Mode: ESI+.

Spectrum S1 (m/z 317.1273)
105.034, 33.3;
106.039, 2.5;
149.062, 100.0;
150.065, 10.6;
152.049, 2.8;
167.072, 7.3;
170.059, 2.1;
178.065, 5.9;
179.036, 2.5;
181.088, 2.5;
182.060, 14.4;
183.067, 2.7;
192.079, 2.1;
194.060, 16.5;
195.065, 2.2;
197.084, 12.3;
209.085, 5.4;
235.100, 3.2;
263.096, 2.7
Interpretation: Ion formula probably C18H19O5+. The selected precursor is its M+2 isotope peak. Observed at 2.5 min.

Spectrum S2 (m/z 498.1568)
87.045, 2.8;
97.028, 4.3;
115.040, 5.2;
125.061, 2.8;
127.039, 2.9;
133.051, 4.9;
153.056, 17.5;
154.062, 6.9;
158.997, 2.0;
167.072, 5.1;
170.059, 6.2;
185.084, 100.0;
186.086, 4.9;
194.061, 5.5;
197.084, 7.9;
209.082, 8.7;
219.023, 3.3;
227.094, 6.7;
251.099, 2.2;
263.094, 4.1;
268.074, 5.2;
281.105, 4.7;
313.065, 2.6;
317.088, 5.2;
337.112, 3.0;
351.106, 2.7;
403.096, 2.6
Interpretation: Ion formula probably C19H29N3NaO9S+. Another ion of the same compound would help confirm this. Observed at 2.5 min.
Assigned peaks: 197.084: C7H17O4S+ | 133.051: C5H9O4+ | 115.040: C5H7O3+ | 97.028: C5H5O2+

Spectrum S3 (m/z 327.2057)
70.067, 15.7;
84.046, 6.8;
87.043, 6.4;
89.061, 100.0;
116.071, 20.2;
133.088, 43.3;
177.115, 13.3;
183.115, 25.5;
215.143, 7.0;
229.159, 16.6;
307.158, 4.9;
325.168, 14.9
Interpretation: Small ions: 116.071 C5H10NO2+, 89.061 C4H9O2+, 87.043 C4H7O2+, 84.046 C4H6NO+, 70.067 C4H8N+. Observed at 2.6 min.

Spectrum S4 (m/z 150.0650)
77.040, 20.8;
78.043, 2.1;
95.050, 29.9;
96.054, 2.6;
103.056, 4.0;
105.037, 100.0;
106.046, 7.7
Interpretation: Likely formula C7H7N3O ([M+H]+, ion C7H8N3O+). Much of the strong signal is not assigned to this ion. Observed at 2.7 min.

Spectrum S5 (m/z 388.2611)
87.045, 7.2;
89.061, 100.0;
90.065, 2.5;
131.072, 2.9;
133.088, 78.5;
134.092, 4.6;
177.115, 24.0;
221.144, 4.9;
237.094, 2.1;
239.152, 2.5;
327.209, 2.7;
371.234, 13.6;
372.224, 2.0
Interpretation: Losses from the precursor: NH3 to 371.234. Small ions: 89.061 C4H9O2+, 87.045 C4H7O2+. Observed at 2.8 min.

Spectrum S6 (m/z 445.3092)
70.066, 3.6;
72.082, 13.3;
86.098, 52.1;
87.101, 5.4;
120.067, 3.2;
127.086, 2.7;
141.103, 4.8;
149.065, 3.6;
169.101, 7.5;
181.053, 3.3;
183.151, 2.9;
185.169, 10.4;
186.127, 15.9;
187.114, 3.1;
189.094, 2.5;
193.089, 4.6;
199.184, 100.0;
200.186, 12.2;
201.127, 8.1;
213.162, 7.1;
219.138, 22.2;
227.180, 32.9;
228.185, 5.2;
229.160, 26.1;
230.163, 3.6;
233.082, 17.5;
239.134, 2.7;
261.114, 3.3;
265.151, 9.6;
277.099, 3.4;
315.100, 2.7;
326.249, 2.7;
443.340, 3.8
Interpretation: Likely formula C21H40N4O6 ([M+H]+, ion C21H41N4O6+). Class: Polypeptides. Observed at 2.9 min.
Assigned peaks: 265.151: C9H21N4O5+ loss of C12H20O | 229.160: C16H21O+ | 227.180: C17H23+ | 219.138: C14H19O2+ | 201.127: C14H17O+ | 186.127: C13H16N+ | 169.101: C13H13+ | 141.103: C7H13N2O+ | 86.098: C5H12N+ | 72.082: C4H10N+

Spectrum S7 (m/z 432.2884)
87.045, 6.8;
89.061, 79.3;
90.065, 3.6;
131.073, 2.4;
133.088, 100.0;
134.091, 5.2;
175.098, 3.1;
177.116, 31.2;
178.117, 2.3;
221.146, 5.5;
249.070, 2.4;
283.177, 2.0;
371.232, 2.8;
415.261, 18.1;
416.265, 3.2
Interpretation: Ion formula probably C24H38N3O4+. This scan alone may not settle the call. Observed at 3.0 min.
Assigned peaks: 415.261: C24H35N2O4+ loss of NH3 | 87.045: C4H7O2+

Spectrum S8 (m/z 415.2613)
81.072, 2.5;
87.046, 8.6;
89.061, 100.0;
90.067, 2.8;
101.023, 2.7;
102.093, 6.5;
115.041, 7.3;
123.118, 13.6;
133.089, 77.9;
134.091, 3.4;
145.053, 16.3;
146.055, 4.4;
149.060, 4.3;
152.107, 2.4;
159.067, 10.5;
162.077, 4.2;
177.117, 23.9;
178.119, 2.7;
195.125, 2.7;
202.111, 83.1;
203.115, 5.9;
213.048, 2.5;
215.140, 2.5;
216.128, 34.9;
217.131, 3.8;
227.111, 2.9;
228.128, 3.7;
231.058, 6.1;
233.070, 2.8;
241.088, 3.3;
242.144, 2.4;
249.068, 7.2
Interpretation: Small ions: 123.118 C9H15+, 89.061 C4H9O2+. Observed at 3.0 min.

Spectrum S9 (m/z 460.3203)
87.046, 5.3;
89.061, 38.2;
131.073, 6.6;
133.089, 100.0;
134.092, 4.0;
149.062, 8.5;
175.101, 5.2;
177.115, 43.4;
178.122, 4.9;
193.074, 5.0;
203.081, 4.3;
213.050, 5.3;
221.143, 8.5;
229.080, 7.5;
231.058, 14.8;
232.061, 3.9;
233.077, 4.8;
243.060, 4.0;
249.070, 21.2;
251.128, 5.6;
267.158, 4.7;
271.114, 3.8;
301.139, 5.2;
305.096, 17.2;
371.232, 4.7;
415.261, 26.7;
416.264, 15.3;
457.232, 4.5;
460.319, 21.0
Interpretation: Losses from the precursor: C2H7N to 415.261. Small ions: 89.061 C4H9O2+, 87.046 C4H7O2+. Observed at 3.0 min.

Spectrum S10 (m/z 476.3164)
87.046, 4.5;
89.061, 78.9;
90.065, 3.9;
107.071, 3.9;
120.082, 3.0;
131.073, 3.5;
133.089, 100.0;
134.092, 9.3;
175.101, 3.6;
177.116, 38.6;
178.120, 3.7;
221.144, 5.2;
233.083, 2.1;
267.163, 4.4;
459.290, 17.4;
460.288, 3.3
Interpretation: Losses from the precursor: NH3 to 459.290. Small ions: 89.061 C4H9O2+. Candidate ion formulas, none certain: C23H46N3O5S+ (score 0.24, explains 96%). Observed at 3.1 min.

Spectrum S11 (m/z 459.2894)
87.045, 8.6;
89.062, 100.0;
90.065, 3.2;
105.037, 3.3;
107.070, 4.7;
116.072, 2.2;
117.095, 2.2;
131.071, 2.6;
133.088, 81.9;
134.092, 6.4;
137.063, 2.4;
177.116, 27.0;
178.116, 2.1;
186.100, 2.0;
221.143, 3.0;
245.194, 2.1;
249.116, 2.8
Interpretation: Small ions: 89.062 C4H9O2+, 87.045 C4H7O2+. Observed at 3.1 min.

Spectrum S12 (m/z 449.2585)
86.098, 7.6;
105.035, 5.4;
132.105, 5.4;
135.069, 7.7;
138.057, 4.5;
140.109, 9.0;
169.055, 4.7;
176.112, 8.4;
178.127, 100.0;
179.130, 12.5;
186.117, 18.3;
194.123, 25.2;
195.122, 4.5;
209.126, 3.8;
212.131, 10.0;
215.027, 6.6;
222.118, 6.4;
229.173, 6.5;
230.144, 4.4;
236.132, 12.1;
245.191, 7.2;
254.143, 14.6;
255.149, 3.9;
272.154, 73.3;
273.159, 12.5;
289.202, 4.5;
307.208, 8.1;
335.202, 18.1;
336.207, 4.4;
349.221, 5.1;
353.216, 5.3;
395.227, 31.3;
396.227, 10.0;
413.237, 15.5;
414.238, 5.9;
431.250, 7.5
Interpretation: Losses from the precursor: 2 H2O to 413.237, 3 H2O to 395.227. Candidate ion formulas, none certain: C23H37N4O3S+ (score 0.16, explains 89%). Observed at 3.1 min.

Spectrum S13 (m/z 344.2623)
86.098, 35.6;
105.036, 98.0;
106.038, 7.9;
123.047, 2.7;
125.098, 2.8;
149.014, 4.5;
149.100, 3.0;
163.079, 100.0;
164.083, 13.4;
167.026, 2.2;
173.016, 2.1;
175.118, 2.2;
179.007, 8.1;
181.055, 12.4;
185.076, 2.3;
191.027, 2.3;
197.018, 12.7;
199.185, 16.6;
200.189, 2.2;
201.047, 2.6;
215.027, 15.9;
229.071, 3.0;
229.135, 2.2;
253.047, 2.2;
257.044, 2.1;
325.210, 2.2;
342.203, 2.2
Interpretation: Small ions: 86.098 C5H12N+. Candidate ion formulas, none certain: C19H38NO2S+ (score 0.17, explains 55%). Observed at 3.2 min.

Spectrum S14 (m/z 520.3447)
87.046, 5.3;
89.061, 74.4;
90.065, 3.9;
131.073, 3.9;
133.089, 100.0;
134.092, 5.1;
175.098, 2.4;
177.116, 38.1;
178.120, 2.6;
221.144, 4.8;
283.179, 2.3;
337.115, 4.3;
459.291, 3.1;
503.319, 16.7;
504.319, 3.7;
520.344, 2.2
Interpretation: Losses from the precursor: NH3 to 503.319. Small ions: 89.061 C4H9O2+, 87.046 C4H7O2+. Observed at 3.2 min.

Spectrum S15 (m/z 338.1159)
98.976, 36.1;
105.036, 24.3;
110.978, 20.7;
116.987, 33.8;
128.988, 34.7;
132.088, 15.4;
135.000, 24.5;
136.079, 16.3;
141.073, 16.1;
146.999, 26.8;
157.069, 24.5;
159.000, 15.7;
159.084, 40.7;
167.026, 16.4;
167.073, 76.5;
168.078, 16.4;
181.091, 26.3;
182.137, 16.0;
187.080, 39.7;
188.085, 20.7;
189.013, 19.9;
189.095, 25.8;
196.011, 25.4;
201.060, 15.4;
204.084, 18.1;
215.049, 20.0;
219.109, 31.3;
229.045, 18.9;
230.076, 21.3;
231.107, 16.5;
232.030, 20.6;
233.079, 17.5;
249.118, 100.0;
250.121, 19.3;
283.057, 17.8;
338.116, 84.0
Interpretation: Candidate ion formulas, none certain: C15H20N3O4S+ (score 0.33, explains 96%). Observed at 3.3 min.

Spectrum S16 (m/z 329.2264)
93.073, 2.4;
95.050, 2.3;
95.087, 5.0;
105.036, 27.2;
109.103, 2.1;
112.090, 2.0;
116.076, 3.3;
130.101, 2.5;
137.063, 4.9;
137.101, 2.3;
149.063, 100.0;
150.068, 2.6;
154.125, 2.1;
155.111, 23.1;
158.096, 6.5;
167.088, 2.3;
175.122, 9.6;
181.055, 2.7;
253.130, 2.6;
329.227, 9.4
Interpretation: Candidate ion formulas, none certain: C17H33N2O2S+ (score 0.16, explains 69%). Observed at 3.3 min.

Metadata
Organism or sample type: Homo sapiens
Mass spectrometer: maXis
Study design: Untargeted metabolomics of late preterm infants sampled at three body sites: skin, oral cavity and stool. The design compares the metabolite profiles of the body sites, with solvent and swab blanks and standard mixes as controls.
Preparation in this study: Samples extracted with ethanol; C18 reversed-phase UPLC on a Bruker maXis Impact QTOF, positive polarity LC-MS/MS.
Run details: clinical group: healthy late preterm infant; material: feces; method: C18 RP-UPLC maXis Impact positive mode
